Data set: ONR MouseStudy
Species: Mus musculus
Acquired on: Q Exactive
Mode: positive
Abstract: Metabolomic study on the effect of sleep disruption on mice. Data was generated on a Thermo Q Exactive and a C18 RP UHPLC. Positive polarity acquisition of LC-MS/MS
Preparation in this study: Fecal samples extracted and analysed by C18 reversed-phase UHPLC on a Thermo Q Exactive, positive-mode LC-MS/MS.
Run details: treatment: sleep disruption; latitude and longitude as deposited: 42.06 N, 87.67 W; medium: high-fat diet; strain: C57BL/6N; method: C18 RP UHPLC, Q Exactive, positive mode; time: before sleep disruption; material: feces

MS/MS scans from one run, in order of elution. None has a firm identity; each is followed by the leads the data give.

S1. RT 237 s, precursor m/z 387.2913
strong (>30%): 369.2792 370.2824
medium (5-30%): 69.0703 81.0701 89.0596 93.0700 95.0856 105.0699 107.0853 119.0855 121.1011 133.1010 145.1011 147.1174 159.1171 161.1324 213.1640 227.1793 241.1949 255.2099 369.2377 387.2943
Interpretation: [M+H-2H2O]+ of C25H42O5, probably Cholic Acid, Methyl Ester, COC(=O)CCC(C)C1CCC2C3C(O)CC4CC(O)CCC4(C)C3CC(O)C12C.
Fragment ions: 69.0703 C5H9+ | 81.0701 C6H9+ | 93.0700 C7H9+ | 95.0856 C7H11+ | 105.0699 C8H9+ | 107.0853 C8H11+ | 119.0855 C9H11+ | 121.1011 C9H13+ | 133.1010 C10H13+ | 145.1011 C11H13+ | 147.1174 C11H15+ | 159.1171 C12H15+ | 161.1324 C12H17+ | 213.1640 C16H21+ | 227.1793 C17H23+ | 241.1949 C18H25+ | 255.2099 C19H27+ | 369.2792 C25H37O2+ loss of H2O
Chance of each structure for C25H42O5 [M+H-2H2O]+: 85% Cholic Acid, Methyl Ester, COC(=O)CCC(C)C1CCC2C3C(O)CC4CC(O)CCC4(C)C3CC(O)C12C | 15% other

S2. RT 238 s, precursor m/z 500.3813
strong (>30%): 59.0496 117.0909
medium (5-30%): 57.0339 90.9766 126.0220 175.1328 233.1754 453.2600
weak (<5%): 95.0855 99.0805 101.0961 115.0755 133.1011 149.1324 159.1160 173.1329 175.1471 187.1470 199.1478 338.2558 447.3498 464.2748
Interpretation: [M+NH4]+ of C24H50O9; best candidate, uncertain: PPG (8), CC(O)COC(C)COC(C)COC(C)COC(C)COC(C)COC(C)COC(C)CO. Likely class: Organooxygen compounds.
Fragment ions: 57.0339 C3H5O+ | 59.0496 C3H7O+ | 117.0909 C6H13O2+ | 159.1160 C12H15+ | 173.1329 C13H17+ | 175.1328 C9H19O3+ | 175.1471 C13H19+ | 233.1754 C12H25O4+
Chance of each structure for C24H50O9 [M+NH4]+: 70% PPG (8), CC(O)COC(C)COC(C)COC(C)COC(C)COC(C)COC(C)COC(C)CO | 6% CC(O)COC(C)COC(C)COC(C)COCC(C)OCC(C)OCC(C)OCC(C)O | 24% other

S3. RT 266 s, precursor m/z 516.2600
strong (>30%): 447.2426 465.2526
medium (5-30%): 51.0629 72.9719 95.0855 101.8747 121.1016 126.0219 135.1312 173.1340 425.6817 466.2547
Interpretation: Small ions: 121.1016 C9H13+, 95.0855 C7H11+. No formula scored well. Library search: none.

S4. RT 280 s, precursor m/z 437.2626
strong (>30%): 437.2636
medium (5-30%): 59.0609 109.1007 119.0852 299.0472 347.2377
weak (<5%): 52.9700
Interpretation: Small ions: 119.0852 C9H11+, 109.1007 C8H13+, 59.0609 C2H7N2+. Tentative formulas, best first: C27H37N2OS+ (74% of fragment height). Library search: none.

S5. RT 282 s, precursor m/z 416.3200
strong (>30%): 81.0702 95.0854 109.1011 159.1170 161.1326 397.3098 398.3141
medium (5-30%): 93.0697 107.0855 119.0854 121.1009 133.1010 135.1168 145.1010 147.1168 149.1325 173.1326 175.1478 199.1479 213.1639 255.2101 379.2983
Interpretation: Small ions: 173.1326 C13H17+, 161.1326 C12H17+, 159.1170 C12H15+, 149.1325 C11H17+, 147.1168 C11H15+, 145.1010 C11H13+, 135.1168 C10H15+, 133.1010 C10H13+, 121.1009 C9H13+, 119.0854 C9H11+, 109.1011 C8H13+, 107.0855 C8H11+, 95.0854 C7H11+, 93.0697 C7H9+, 81.0702 C6H9+. No formula scored well. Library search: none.

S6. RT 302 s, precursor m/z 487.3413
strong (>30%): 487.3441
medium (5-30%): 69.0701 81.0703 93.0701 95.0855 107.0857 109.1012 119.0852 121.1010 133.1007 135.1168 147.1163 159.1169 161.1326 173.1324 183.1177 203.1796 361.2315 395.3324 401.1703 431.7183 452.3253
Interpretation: Ion C30H47O5+, likely [M+H]+ of C30H46O5; structure open.
Fragment ions: 69.0701 C5H9+ | 81.0703 C6H9+ | 93.0701 C7H9+ | 95.0855 C7H11+ | 107.0857 C8H11+ | 109.1012 C8H13+ | 119.0852 C9H11+ | 121.1010 C9H13+ | 133.1007 C10H13+ | 135.1168 C10H15+ | 147.1163 C11H15+ | 159.1169 C12H15+ | 161.1326 C12H17+ | 173.1324 C13H17+ | 183.1177 C14H15+ | 203.1796 C15H23+ | 395.3324 C28H43O+ loss of C2H4O4 | 452.3253 C30H44O3+• | 487.3441 C30H47O5+ (precursor)
Chance of each structure for C30H46O5 [M+H]+: 20% Quillaic acid, CC1(C)CCC2(C(=O)O)C(O)CC3(C)C(=CCC4C5(C)CCC(O)C(C)(C=O)C5CCC43C)C2C1 | 4% Celastolide, CC1C(=O)OC2OCCC3C4(C)CCC5(C)C6CC(C)(C(=O)O)CCC6(C)CCC5(C)C4CCC213 | 3% 1-oxo-3beta,23-dihydroxyolean-12-en-28-oic acid, CC1(C)CCC2(C(=O)O)CCC3(C)C(=CCC4C5(C)C(=O)CC(O)C(C)(CO)C5CCC43C)C2C1 | 73% other

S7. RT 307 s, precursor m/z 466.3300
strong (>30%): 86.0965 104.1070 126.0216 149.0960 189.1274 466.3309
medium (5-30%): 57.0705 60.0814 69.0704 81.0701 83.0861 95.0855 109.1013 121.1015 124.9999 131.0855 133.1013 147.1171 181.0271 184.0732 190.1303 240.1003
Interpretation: Tentatively the lipid LPC O-15:1 (C23H48NO6P, [M+H]+).
Fragment ions: 57.0705 C4H9+ | 60.0814 C3H10N+ | 69.0704 C5H9+ | 81.0701 C6H9+ | 83.0861 C6H11+ | 86.0965 C5H12N+ | 95.0855 C7H11+ | 104.1070 C5H14NO+ | 109.1013 C8H13+ | 121.1015 C9H13+ | 124.9999 C2H6O4P+ | 131.0855 C10H11+ | 133.1013 C10H13+ | 147.1171 C11H15+ | 149.0960 C10H13O+ | 181.0271 C5H10O5P+ | 184.0732 C5H15NO4P+ | 189.1274 C13H17O+ | 466.3309 C23H49NO6P+ (precursor)

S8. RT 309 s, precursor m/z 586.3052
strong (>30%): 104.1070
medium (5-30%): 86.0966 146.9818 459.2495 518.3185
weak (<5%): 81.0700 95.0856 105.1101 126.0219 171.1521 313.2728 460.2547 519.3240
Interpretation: Small ions: 104.1070 C5H14NO+, 86.0966 C5H12N+. No formula scored well. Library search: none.

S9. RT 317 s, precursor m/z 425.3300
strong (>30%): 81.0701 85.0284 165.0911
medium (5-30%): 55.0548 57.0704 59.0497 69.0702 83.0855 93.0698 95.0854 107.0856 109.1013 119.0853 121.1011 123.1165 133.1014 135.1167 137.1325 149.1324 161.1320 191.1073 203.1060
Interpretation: Small ions: 161.1320 C12H17+, 149.1324 C11H17+, 137.1325 C10H17+, 135.1167 C10H15+, 133.1014 C10H13+, 123.1165 C9H15+, 121.1011 C9H13+, 119.0853 C9H11+, 109.1013 C8H13+, 107.0856 C8H11+, 95.0854 C7H11+, 93.0698 C7H9+, 85.0284 C4H5O2+, 83.0855 C6H11+, 81.0701 C6H9+, 69.0702 C5H9+, 59.0497 C3H7O+, 57.0704 C4H9+, 55.0548 C4H7+. No formula scored well. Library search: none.

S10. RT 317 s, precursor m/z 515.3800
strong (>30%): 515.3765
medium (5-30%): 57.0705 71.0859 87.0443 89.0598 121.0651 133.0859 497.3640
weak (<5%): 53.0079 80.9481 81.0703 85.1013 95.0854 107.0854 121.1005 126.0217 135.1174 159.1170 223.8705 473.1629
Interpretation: Tentative composition C26H51N4O6+. This scan alone may not settle the call.
Fragment ions: 57.0705 C4H9+ | 71.0859 C5H11+ | 81.0703 C6H9+ | 85.1013 C6H13+ | 87.0443 C4H7O2+ | 95.0854 C7H11+ | 107.0854 C8H11+ | 121.0651 C8H9O+ | 121.1005 C9H13+ | 135.1174 C10H15+ | 159.1170 C12H15+ | 515.3765 C26H51N4O6+ (precursor)

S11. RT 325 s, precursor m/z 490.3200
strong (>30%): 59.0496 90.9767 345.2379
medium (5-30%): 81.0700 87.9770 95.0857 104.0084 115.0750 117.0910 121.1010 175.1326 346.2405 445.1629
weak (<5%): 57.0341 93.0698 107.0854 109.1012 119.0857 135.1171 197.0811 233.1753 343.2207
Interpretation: Small ions: 121.1010 C9H13+, 95.0857 C7H11+, 81.0700 C6H9+, 59.0496 C3H7O+. No formula scored well. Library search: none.
